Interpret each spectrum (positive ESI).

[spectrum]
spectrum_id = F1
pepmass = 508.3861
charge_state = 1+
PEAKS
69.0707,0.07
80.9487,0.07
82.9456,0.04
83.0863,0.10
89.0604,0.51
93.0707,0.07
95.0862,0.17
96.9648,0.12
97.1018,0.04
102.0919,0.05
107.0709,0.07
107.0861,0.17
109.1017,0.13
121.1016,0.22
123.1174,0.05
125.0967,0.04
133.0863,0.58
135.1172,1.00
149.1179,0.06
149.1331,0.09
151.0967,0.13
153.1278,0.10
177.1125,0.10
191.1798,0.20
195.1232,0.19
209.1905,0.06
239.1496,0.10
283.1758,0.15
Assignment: C26H54NO8+; most likely C26H50O8 as [M+NH4]+. No structure assigned. Confidence 0.77. tR 0.7 min. Collision energy 27.5.
Assigned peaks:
m/z 69.0707 C5H9+
m/z 83.0863 C6H11+
m/z 89.0604 C4H9O2+
m/z 93.0707 C7H9+
m/z 95.0862 C7H11+
m/z 97.1018 C7H13+
m/z 107.0709 C4H11O3+
m/z 107.0861 C8H11+
m/z 109.1017 C8H13+
m/z 121.1016 C9H13+
m/z 123.1174 C9H15+
m/z 133.0863 C6H13O3+
m/z 135.1172 C10H15+
m/z 149.1179 C7H17O3+
m/z 149.1331 C11H17+
m/z 151.0967 C6H15O4+
m/z 153.1278 C10H17O+
m/z 177.1125 C8H17O4+
m/z 191.1798 C14H23+
m/z 195.1232 C8H19O5+
m/z 209.1905 C14H25O+
m/z 239.1496 C10H23O6+
m/z 283.1758 C12H27O7+

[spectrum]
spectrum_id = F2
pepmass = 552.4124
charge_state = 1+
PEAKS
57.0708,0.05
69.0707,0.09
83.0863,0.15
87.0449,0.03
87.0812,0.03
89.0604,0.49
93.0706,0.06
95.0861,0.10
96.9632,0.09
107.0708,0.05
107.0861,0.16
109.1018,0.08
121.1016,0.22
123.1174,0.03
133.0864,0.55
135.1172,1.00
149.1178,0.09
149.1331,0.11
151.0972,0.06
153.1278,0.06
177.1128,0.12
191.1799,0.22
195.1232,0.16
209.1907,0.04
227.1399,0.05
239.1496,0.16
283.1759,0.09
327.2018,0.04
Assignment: Tentative composition C28H58NO9+. Confidence 0.64. tR 0.7 min. Collision energy 27.5.
Assigned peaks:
m/z 57.0708 C4H9+
m/z 69.0707 C5H9+
m/z 83.0863 C6H11+
m/z 89.0604 C4H9O2+
m/z 93.0706 C7H9+
m/z 95.0861 C7H11+
m/z 107.0708 C4H11O3+
m/z 107.0861 C8H11+
m/z 109.1018 C8H13+
m/z 121.1016 C9H13+
m/z 133.0864 C6H13O3+
m/z 135.1172 C10H15+
m/z 149.1178 C7H17O3+
m/z 149.1331 C11H17+
m/z 151.0972 C6H15O4+
m/z 153.1278 C10H17O+
m/z 177.1128 C8H17O4+
m/z 191.1799 C14H23+
m/z 195.1232 C8H19O5+
m/z 239.1496 C10H23O6+
m/z 283.1759 C12H27O7+
m/z 327.2018 C14H31O8+

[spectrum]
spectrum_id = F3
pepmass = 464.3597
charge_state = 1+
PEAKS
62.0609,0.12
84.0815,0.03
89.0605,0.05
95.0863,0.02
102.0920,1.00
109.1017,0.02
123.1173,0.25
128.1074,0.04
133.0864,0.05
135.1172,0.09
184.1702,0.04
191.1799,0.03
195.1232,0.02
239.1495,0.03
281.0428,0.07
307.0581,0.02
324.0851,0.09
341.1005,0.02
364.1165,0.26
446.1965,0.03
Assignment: Fragments with one fitting formula: 135.1172 C10H15+, 133.0864 C6H13O3+, 123.1173 C9H15+, 102.0920 C5H12NO+. Tentative formulas, best first: C24H50NO7+ (score 0.46, explains 66%). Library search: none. tR 0.7 min. Collision energy 27.5.

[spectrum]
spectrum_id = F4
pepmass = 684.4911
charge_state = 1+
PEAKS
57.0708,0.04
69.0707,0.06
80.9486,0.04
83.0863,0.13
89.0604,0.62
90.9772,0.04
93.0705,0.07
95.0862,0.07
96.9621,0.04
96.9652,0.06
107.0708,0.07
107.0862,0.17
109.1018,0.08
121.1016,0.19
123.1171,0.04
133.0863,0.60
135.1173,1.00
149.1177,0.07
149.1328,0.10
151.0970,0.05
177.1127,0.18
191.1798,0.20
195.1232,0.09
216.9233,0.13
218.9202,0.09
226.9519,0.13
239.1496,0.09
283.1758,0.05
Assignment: Tentative composition C34H70NO12+. Confidence 0.70. tR 0.7 min. Collision energy 27.5.
Candidates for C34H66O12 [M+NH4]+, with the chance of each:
35% CC(C)CC(C)(C#CC(C)(CC(C)C)OCCOCCOCCOCCOCCO)OCCOCCOCCOCCOCCO
65% other
Assigned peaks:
m/z 69.0707 C5H9+
m/z 83.0863 C6H11+
m/z 89.0604 C4H9O2+
m/z 93.0705 C7H9+
m/z 95.0862 C7H11+
m/z 107.0708 C4H11O3+
m/z 107.0862 C8H11+
m/z 109.1018 C8H13+
m/z 121.1016 C9H13+
m/z 133.0863 C6H13O3+
m/z 135.1173 C10H15+
m/z 149.1177 C7H17O3+
m/z 149.1328 C11H17+
m/z 151.0970 C6H15O4+
m/z 177.1127 C8H17O4+
m/z 191.1798 C14H23+
m/z 195.1232 C8H19O5+
m/z 239.1496 C10H23O6+
m/z 283.1758 C12H27O7+

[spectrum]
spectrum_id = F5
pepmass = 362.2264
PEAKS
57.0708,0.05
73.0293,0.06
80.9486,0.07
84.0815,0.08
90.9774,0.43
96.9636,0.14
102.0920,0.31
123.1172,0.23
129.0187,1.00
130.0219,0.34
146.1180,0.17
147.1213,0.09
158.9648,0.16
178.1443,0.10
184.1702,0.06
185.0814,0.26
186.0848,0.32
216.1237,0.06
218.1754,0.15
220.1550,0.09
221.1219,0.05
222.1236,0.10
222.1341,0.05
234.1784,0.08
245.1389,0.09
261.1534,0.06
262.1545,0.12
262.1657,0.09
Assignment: The ion is C18H33O7+. The selected precursor is its M+1 isotope peak. tR 0.8 min. Collision energy 27.5.

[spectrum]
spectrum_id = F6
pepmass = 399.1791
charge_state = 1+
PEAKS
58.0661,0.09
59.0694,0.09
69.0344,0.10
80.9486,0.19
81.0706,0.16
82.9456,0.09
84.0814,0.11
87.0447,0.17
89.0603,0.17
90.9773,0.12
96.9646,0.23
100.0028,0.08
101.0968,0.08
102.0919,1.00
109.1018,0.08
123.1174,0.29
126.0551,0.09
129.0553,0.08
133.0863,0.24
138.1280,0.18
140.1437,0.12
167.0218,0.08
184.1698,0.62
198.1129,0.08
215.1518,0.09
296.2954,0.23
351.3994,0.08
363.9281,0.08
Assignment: Fragments with one fitting formula: 140.1437 C9H18N+, 138.1280 C9H16N+, 133.0863 C6H13O3+, 129.0553 C6H9O3+, 126.0551 C6H8NO2+, 123.1174 C9H15+, 109.1018 C8H13+, 102.0919 C5H12NO+, 101.0968 C6H13O+, 100.0028 C3H2NO3+, 89.0603 C4H9O2+, 87.0447 C4H7O2+, 84.0814 C5H10N+, 81.0706 C6H9+. No confident formula. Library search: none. tR 0.8 min. Collision energy 27.5.

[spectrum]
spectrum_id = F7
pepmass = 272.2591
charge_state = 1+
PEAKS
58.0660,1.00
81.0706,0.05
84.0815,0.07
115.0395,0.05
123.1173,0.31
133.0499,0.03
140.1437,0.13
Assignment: C16H34NO2+; most likely C16H33NO2 as [M+H]+. No structure assigned. Confidence 0.78. The spectrum may be mixed. tR 0.8 min. Collision energy 27.5.
Assigned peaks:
m/z 58.0660 C3H8N+
m/z 81.0706 C6H9+ loss of C10H25NO2
m/z 84.0815 C5H10N+ loss of C11H24O2
m/z 123.1173 C9H15+ loss of C7H19NO2
m/z 140.1437 C9H18N+ loss of C7H16O2

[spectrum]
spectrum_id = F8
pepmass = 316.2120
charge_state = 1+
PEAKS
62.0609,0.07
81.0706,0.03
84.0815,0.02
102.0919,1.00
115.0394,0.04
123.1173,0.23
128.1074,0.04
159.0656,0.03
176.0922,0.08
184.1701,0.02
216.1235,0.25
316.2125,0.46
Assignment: [M+H]+ of C16H29NO5; best candidate, uncertain: COC(=O)CCC(=O)OCCN1C(C)(C)CC(O)CC1(C)C. Class: Fatty Acyls. Confidence 0.61. tR 0.8 min. Collision energy 27.5.
Candidates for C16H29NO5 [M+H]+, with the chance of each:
61% COC(=O)CCC(=O)OCCN1C(C)(C)CC(O)CC1(C)C
7% C=C(CC(=O)OC)OOCCN1C(C)(C)CC(O)CC1(C)C
5% COC(=O)CCC(=O)OCCN1C(C)(C)CCC(O)C1(C)C
27% other
Assigned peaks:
m/z 62.0609 C2H8NO+
m/z 102.0919 C5H12NO+
m/z 123.1173 C9H15+ loss of C7H15NO5
m/z 176.0922 C7H14NO4+ loss of C9H16O
m/z 216.1235 C10H18NO4+ loss of C6H12O
m/z 316.2125 C16H30NO5+ (precursor)

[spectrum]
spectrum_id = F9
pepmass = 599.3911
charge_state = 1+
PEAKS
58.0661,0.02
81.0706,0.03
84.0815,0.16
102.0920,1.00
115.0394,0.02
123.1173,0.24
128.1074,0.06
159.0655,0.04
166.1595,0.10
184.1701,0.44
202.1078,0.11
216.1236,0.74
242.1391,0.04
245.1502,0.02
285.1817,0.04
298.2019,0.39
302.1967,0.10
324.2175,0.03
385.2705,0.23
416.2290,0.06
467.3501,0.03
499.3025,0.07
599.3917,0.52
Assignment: Tentative formulas, best first: C31H55N2O9+ (score 0.74, explains 100%). If C31H55N2O9+: fragment formulas: 499.3025 C25H43N2O8+, 416.2290 C20H34NO8+, 385.2705 C20H37N2O5+, 302.1967 C15H28NO5+, 298.2019 C16H28NO4+, 285.1817 C14H25N2O4+, 216.1236 C10H18NO4+, 202.1078 C9H16NO4+, 184.1701 C11H22NO+, 166.1595 C11H20N+, 128.1074 C7H14NO+, 123.1173 C9H15+, 102.0920 C5H12NO+, 84.0815 C5H10N+. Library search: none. tR 0.8 min. Collision energy 27.5.

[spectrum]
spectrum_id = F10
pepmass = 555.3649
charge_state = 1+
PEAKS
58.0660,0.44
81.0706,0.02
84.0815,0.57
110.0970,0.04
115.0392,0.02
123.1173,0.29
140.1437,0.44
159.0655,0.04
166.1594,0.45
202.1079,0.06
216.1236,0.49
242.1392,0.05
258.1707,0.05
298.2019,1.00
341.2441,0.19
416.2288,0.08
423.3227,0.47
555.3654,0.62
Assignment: C29H51N2O8+; most likely C29H50N2O8 as [M+H]+. No structure assigned. Confidence 0.90. tR 0.8 min. Collision energy 27.5.
Assigned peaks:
m/z 58.0660 C3H8N+
m/z 84.0815 C5H10N+
m/z 123.1173 C9H15+
m/z 140.1437 C9H18N+
m/z 166.1594 C11H20N+
m/z 202.1079 C9H16NO4+
m/z 216.1236 C10H18NO4+
m/z 242.1392 C12H20NO4+
m/z 258.1707 C13H24NO4+
m/z 298.2019 C16H28NO4+
m/z 341.2441 C18H33N2O4+
m/z 416.2288 C20H34NO8+ loss of C9H17N
m/z 423.3227 C24H43N2O4+ loss of C5H8O4
m/z 555.3654 C29H51N2O8+ (precursor)

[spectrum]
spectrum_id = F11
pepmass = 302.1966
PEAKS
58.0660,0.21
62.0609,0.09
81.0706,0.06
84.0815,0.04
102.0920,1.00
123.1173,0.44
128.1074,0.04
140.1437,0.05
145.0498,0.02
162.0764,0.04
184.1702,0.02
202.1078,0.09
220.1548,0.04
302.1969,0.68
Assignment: [M+H]+ of C15H27NO5; best candidate, uncertain: CC1(C)CC(OC(=O)CCC(=O)O)CC(C)(C)N1CCO. Confidence 0.62. tR 0.8 min. Collision energy 27.5.
Candidates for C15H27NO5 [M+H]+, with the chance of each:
62% CC1(C)CC(OC(=O)CCC(=O)O)CC(C)(C)N1CCO
5% CC1(C)CC(O)CC(C)(C)N1CCOC(=O)CCC(=O)O
4% CCON1C(C)(C)CC(OC(=O)CCC(=O)O)CC1(C)C
3% CC(O)N1C(C)(C)CC(OC(=O)CCC(=O)O)CC1(C)C
26% other
Assigned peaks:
m/z 58.0660 C3H8N+
m/z 62.0609 C2H8NO+
m/z 81.0706 C6H9+
m/z 102.0920 C5H12NO+
m/z 123.1173 C9H15+ loss of C6H13NO5
m/z 140.1437 C9H18N+ loss of C6H10O5
m/z 202.1078 C9H16NO4+ loss of C6H12O
m/z 220.1548 C10H22NO4+ loss of C5H6O
m/z 302.1969 C15H28NO5+ (precursor)

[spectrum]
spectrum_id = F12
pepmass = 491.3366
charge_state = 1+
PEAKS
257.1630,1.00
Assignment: Tentative composition C28H44N4NaO2+. This scan alone may not settle the call. Confidence 0.81. tR 0.8 min. Collision energy 27.5.
Assigned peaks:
m/z 257.1630 C14H22N2NaO+

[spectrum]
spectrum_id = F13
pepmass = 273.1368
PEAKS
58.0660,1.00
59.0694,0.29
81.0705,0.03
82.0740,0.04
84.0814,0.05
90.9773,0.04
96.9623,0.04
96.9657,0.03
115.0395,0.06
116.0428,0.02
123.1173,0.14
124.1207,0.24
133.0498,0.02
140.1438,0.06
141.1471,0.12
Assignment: Fragments with one fitting formula: 140.1438 C9H18N+, 123.1173 C9H15+. No confident formula. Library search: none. tR 0.8 min. Collision energy 27.5.

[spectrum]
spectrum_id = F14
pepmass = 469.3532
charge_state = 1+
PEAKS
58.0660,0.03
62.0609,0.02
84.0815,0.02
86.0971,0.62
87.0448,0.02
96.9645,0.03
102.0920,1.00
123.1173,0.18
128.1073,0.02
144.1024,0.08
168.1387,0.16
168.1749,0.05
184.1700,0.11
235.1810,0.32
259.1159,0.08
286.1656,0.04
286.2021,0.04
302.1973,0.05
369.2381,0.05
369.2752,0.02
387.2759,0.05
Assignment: Tentative composition C28H45N4O2+. Class: Benzene and substituted derivatives. Confidence 0.87. tR 0.8 min. Collision energy 27.5.
Assigned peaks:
m/z 86.0971 C5H12N+
m/z 102.0920 C5H12NO+
m/z 123.1173 C9H15+
m/z 144.1024 C7H14NO2+
m/z 168.1387 C10H18NO+
m/z 168.1749 C11H22N+
m/z 184.1700 C11H22NO+
m/z 235.1810 C14H23N2O+
m/z 387.2759 C22H35N4O2+ loss of C6H10

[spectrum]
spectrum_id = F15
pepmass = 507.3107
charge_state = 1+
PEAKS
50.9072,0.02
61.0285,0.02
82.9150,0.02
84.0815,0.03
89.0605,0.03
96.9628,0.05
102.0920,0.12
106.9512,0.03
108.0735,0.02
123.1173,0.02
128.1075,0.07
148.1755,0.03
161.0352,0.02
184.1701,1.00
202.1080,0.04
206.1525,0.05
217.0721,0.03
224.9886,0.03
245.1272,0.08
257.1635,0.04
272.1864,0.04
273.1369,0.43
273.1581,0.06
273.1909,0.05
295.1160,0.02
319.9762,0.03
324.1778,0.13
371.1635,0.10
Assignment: Tentative composition C28H44KN4O2+. Another ion of the same compound would help confirm this. Confidence 0.85. tR 0.8 min. Collision energy 27.5.
Assigned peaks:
m/z 102.0920 C5H12NO+
m/z 128.1075 C7H14NO+
m/z 184.1701 C11H22NO+
m/z 273.1369 C14H22KN2O+

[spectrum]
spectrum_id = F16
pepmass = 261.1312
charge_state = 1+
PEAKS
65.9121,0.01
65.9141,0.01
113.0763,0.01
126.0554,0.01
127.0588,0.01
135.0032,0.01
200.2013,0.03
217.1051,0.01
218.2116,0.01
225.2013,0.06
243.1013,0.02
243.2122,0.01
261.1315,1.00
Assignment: Tentative composition C10H22NaO6+. This scan alone may not settle the call. tR 0.8 min. Collision energy 27.5.

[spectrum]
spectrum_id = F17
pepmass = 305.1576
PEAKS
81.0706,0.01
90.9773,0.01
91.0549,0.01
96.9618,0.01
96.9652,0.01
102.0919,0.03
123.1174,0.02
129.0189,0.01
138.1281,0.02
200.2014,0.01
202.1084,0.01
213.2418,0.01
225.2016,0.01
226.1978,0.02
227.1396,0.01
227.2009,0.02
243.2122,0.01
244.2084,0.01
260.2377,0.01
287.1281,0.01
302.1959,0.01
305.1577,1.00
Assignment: The ion is C12H26NaO7+. Another ion of the same compound would help confirm this. tR 0.8 min. Collision energy 27.5.

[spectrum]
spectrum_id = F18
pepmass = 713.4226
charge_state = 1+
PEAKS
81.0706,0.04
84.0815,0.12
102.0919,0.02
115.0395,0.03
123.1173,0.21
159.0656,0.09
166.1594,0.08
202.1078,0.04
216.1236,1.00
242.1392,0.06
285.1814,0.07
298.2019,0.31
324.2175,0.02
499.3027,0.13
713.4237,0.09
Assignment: Tentative composition C36H61N2O12+. Confidence 0.67. tR 0.8 min. Collision energy 27.5.
Assigned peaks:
m/z 81.0706 C6H9+
m/z 84.0815 C5H10N+
m/z 123.1173 C9H15+
m/z 159.0656 C7H11O4+
m/z 166.1594 C11H20N+
m/z 202.1078 C9H16NO4+
m/z 216.1236 C10H18NO4+
m/z 242.1392 C12H20NO4+
m/z 285.1814 C14H25N2O4+
m/z 298.2019 C16H28NO4+
m/z 499.3027 C25H43N2O8+
m/z 713.4237 C36H61N2O12+ (precursor)

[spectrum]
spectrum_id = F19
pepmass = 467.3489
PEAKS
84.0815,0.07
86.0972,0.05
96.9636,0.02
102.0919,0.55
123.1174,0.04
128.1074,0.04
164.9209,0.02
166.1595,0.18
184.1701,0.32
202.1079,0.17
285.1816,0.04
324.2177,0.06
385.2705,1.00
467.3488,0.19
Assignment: Tentative composition C26H47N2O5+. Another ion of the same compound would help confirm this. Confidence 0.83. tR 0.9 min. Collision energy 27.5.
Assigned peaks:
m/z 84.0815 C5H10N+
m/z 86.0972 C5H12N+
m/z 102.0919 C5H12NO+
m/z 128.1074 C7H14NO+
m/z 166.1595 C11H20N+
m/z 184.1701 C11H22NO+
m/z 202.1079 C9H16NO4+
m/z 285.1816 C14H25N2O4+ loss of C12H22O
m/z 324.2177 C18H30NO4+ loss of C8H17NO
m/z 385.2705 C20H37N2O5+ loss of C6H10
m/z 467.3488 C26H47N2O5+ (precursor)

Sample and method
Organism: Homo sapiens
Acquired on: Thermo Q Exactive Orbitrap
Study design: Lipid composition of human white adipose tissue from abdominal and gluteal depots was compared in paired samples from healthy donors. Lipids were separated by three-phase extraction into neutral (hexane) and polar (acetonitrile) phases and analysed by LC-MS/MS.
Run details: material: adipose tissue; extract: acetonitrile phase (polar lipids); clinical group: healthy; chromatography: Reversed phase; Thermo Accucore C18 (150 x 2.1mm,2.6um); sample source: Gluteal WAT
Study: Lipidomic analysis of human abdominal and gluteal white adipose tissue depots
